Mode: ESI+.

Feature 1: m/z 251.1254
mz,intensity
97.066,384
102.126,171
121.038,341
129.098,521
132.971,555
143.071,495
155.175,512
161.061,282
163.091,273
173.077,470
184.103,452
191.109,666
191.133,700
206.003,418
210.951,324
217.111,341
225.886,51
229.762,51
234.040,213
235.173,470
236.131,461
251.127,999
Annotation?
Ion formula probably C12H20NaO4+. A better scan would help confirm this. Much of the strong signal is not assigned to this ion. RT 2.3 min.

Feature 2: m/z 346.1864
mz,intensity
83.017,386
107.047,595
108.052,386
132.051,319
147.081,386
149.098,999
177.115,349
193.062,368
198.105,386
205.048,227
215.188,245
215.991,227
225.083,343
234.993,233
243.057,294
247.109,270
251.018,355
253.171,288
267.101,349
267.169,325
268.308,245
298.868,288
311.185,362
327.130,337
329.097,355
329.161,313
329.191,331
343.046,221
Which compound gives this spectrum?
Ion formula probably C16H28NO7+. A better scan would help confirm this. Much of the strong signal is not assigned to this ion. RT 2.6 min.

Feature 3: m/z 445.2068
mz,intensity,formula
97.058,66,
141.123,64,
145.098,64,
147.045,67,C9H7O2+
148.091,88,
149.054,59,
159.084,69,
160.081,61,
172.090,87,
173.137,121,
179.078,60,
187.110,94,C13H15O+
189.086,118,
190.091,75,
191.098,73,
193.081,178,
199.184,78,
213.099,66,
237.146,68,C14H21O3+
247.133,217,C15H19O3+ (loss of C6H14O7)
248.141,66,
265.144,999,C15H21O4+ (loss of C6H12O6)
266.147,123,
302.072,72,
332.165,65,
371.017,62,
391.168,68,
428.217,65,
What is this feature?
[M+H]+ of C21H32O10; a weak lead is dihydrophaseic acid 4-O-glucoside, CC(C=CC1(O)C2(C)COC1(C)CC(OC1OC(CO)C(O)C(O)C1O)C2)=CC(=O)O or something close to it. (p = 0.63). RT 2.6 min.
Chance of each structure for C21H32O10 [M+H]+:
dihydrophaseic acid 4-O-glucoside, CC(C=CC1(O)C2(C)COC1(C)CC(OC1OC(CO)C(O)C(O)C1O)C2)=CC(=O)O, p=0.63
other, p=0.37

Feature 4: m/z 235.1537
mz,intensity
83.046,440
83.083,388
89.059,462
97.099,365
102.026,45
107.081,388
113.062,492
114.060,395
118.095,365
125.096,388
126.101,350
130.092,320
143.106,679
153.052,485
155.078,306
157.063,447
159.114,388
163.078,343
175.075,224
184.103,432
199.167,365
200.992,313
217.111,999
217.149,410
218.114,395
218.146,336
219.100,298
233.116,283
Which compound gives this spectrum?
Ion formula probably C11H23O5+. This spectrum alone may not be enough to confirm it. Much of the strong signal is not assigned to this ion. RT 2.8 min.

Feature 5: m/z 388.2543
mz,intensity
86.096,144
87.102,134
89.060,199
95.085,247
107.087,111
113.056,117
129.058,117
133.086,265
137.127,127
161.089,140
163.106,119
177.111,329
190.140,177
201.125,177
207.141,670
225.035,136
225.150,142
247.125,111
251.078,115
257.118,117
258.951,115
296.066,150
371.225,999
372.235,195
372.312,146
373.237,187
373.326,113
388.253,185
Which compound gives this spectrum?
Ion formula probably C16H38NO9+. A better scan would help confirm this. RT 2.5 min.

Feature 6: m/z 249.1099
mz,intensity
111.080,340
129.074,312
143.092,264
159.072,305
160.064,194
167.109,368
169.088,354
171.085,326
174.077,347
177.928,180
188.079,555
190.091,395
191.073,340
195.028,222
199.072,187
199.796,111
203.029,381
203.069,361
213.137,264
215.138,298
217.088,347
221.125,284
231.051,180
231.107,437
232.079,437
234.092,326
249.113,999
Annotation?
Ion formula probably C14H17O4+. A better scan would help confirm this. Much of the strong signal is not assigned to this ion. RT 2.8 min.

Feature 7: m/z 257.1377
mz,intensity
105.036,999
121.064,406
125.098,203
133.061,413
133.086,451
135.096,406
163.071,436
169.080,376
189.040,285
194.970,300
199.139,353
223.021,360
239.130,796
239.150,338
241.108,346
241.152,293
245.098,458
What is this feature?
Ion formula probably C13H21O5+. This spectrum alone may not be enough to confirm it. Much of the strong signal is not assigned to this ion. RT 2.4 min.

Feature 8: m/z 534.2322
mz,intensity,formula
88.040,426,
107.052,382,
137.060,535,C8H9O2+
138.060,344,
162.850,388,
167.068,312,
179.073,337,
207.046,414,
209.084,414,
213.088,305,
239.119,509,
271.097,407,C16H15O4+
273.111,401,C16H17O4+
278.102,363,C14H16NO5+
285.114,566,
297.114,999,C18H17O4+
307.113,477,
325.130,350,
353.193,433,C19H29O6+ (loss of C8H7NO4)
355.023,369,
383.145,318,C22H23O6+ (loss of C5H13NO4)
386.812,350,
394.071,325,
454.267,318,
469.183,344,C26H29O8+ (loss of CH7NO2)
481.184,471,C27H29O8+ (loss of 2 H2O + NH3)
484.187,363,
532.526,312,
Identity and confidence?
Ion formula probably C27H36NO10+. This spectrum alone may not be enough to confirm it. (p = 0.57). RT 2.7 min.

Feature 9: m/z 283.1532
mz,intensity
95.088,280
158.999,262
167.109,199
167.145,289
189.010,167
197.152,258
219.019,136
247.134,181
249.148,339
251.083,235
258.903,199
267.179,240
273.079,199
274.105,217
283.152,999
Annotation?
Ion formula probably C15H23O5+. Another ion of the same compound would help confirm this. Much of the strong signal is not assigned to this ion. RT 2.6 min.

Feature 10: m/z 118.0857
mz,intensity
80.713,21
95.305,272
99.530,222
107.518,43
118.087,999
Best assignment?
Ion formula probably C5H12NO2+. A better scan would help confirm this. RT 2.8 min.

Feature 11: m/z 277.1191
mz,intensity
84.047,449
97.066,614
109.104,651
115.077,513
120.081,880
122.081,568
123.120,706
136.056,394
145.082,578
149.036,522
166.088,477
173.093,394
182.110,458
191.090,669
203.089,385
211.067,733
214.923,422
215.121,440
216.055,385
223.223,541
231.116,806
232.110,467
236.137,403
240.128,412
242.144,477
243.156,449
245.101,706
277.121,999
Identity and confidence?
Small ions: 122.081 C4H12NO3+, 120.081 C8H10N+, 97.066 C6H9O+. Often a marker: 120.081 (phenylalanine immonium); isomers are possible. RT 2.7 min.

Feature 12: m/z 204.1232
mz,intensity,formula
86.099,171,
97.967,107,
115.071,83,
117.955,24,
118.952,73,
132.099,81,
136.895,113,
141.094,91,
143.959,105,
158.117,999,C8H16NO2+ (loss of CH2O2)
158.179,49,
159.132,98,
159.978,20,
186.112,207,C9H16NO3+ (loss of H2O)
187.098,88,
188.098,69,
204.123,276,precursor
Identity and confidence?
Ion formula C9H18NO4+; adduct and structure open. Class: Carboxylic acids and derivatives. A better scan would help confirm this. (p = 0.98). RT 2.7 min.

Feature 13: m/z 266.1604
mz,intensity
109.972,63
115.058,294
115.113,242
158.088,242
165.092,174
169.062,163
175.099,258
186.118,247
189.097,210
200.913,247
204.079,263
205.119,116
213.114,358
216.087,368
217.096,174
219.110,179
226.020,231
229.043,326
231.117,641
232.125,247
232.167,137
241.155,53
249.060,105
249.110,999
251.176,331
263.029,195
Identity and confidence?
Ion formula probably C11H24NO6+. A better scan would help confirm this. Much of the strong signal is not assigned to this ion. RT 2.7 min.

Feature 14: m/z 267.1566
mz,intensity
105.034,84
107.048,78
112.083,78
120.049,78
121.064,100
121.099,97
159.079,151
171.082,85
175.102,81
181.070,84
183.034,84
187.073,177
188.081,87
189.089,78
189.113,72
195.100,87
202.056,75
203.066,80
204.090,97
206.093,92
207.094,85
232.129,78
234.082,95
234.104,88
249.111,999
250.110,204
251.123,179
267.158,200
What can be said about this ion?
Ion formula probably C15H23O4+. A better scan would help confirm this. Much of the strong signal is not assigned to this ion. RT 2.8 min.

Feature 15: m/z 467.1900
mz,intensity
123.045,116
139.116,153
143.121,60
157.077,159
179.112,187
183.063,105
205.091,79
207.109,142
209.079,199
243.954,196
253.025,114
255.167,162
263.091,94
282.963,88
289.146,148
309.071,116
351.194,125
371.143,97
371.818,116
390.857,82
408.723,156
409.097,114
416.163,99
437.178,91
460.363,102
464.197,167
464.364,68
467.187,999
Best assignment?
Ion formula probably C21H32NaO10+. Another ion of the same compound would help confirm this. Much of the strong signal is not assigned to this ion. RT 2.6 min.

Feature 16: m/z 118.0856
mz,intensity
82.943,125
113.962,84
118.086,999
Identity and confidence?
Ion formula C5H12NO2+; adduct and structure open. A better scan would help confirm this. RT 2.7 min.

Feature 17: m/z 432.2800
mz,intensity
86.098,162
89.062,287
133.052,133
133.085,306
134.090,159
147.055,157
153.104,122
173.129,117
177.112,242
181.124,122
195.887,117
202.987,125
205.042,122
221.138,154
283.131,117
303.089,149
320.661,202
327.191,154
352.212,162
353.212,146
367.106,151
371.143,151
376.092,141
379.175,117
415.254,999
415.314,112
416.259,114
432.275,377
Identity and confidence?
Ion formula probably C18H42NO10+. Another ion of the same compound would help confirm this. RT 2.6 min.

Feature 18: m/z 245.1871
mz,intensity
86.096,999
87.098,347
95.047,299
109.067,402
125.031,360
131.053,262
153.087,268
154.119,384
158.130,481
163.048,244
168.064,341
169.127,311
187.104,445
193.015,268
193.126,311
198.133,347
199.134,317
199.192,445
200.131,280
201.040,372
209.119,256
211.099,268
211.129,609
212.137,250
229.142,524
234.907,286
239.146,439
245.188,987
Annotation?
Ion formula C12H25N2O3+; adduct and structure open. A better scan would help confirm this. Much of the strong signal is not assigned to this ion. RT 2.4 min.

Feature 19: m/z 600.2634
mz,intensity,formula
107.048,65,C7H7O+
117.069,64,C9H9+
161.046,59,
187.071,61,
189.091,154,C12H13O2+
193.091,53,
199.080,95,C6H15O7+
200.083,54,
204.079,169,
216.075,56,
219.107,49,
231.039,55,
249.113,999,C14H17O4+
250.115,253,
250.159,62,C18H20N+
251.134,47,
260.155,48,
263.094,55,
267.124,474,C14H19O5+
268.125,167,
269.136,56,C14H21O5+
269.178,63,
305.131,65,C24H17+
313.145,59,C19H21O4+
402.166,47,
531.078,61,
545.045,61,
598.303,65,
What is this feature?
Ion C28H42NO13+, likely [M+NH4]+ of C28H38O13; structure open. (p = 1.00). RT 2.8 min.
Chance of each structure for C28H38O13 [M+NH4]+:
Lyoniresinol 9'-glucoside, COc1cc(C2c3c(cc(OC)c(O)c3OC)CC(CO)C2COC2OC(CO)C(O)C(O)C2O)cc(OC)c1O, p=0.30
Lyoniresinol 9-glucoside, COc1cc(C2c3c(cc(OC)c(O)c3OC)CC(COC3OC(CO)C(O)C(O)C3O)C2CO)cc(OC)c1O, p=0.05
COc1cc(C2c3c(cc(OC)c(OC)c3O)CC(COC3OC(CO)C(O)C(O)C3O)C2CO)cc(O)c1OC, p=0.04
other, p=0.61

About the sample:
Organism: Homo sapiens
Mass spectrometer: maXis
Study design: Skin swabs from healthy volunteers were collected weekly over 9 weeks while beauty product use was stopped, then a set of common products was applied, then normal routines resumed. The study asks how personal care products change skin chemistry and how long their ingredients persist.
This injection: clinical group: healthy; material: skin swab, Arm; treatment: personal products resumed; method: C18 positive ESI, maXis Q-TOF; time: week 8
Project: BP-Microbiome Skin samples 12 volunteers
